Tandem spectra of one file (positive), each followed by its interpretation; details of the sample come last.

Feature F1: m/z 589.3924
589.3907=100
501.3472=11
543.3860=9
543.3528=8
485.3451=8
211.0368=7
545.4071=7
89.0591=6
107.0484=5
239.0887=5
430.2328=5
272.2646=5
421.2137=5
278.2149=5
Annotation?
Losses from the precursor: CO2 to 545.4071, CH2O2 to 543.3860, C2H6O to 543.3528. Small ions: 89.0591 C4H9O2+. No formula scored well. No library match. Retention 415 s.

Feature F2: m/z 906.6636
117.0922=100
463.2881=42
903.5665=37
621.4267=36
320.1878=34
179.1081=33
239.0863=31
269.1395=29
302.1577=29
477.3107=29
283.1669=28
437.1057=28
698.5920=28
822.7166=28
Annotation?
Best ion formula, uncertain: C45H96NO16+. Another ion of the same compound would help confirm this. Retention 384 s.

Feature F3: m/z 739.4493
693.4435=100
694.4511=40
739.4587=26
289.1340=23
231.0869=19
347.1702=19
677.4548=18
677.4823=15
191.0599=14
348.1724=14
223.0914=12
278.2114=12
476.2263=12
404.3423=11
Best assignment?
Losses from the precursor: CH2O2 to 693.4435. No formula scored well. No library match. Retention 413 s.

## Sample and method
Organism or sample type: Homo sapiens
Instrument: maXis
Sample: method: reverse phase C18, positive ESI, Maxis Impact II; material: skin swab, armpit; clinical group: healthy; time: Week 7
Project: Lululemon clothes study
Keywords: clothes, beauty
MassIVE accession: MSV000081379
